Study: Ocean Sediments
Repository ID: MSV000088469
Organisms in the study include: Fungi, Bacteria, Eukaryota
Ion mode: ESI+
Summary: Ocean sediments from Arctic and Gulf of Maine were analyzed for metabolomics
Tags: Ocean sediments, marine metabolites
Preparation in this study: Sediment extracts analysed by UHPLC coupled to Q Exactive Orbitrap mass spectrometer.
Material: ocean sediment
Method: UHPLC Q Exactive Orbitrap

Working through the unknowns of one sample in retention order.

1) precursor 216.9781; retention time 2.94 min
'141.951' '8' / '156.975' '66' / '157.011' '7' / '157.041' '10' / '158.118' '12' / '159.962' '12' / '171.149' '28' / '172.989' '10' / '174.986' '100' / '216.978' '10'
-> Losses from the precursor: CO2 to 172.989. Formula: undetermined. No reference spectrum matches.

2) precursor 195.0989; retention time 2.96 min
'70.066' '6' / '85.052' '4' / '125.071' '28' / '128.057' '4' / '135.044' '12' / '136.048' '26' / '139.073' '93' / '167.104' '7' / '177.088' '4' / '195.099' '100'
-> Ion formula probably C7H11N6O+. This ion alone may not settle the call.
Peaks: 195.099 C7H11N6O+ precursor | 177.088 C7H9N6+ (H2O lost) | 167.104 C6H11N6+ (CO lost) | 70.066 C4H8N+ (C3H3N5O lost)

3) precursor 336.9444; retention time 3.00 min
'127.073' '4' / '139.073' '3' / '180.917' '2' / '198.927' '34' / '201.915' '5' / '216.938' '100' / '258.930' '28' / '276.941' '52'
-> Reads as inorganic or metal-containing ion.

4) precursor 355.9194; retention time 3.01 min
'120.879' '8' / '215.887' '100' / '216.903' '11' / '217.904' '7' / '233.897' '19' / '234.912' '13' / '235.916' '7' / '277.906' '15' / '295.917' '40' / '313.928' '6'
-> Reads as inorganic or metal-containing ion.

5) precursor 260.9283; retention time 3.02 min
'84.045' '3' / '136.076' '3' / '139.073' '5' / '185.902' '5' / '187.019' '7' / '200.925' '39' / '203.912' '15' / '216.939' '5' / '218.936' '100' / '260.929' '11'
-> Reads as inorganic or metal-containing ion.

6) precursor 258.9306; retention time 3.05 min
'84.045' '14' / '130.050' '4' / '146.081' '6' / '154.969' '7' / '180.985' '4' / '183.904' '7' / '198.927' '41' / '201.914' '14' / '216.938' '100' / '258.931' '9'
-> Reads as inorganic or metal-containing ion.

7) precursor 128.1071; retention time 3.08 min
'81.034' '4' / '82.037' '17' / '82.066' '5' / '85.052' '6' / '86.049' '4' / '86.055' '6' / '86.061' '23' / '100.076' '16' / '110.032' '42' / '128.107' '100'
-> Ion formula probably C7H14NO+.

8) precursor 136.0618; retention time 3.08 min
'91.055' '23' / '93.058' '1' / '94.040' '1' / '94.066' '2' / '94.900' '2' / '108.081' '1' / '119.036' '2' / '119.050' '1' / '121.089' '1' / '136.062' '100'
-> The ion is C5H6N5+.
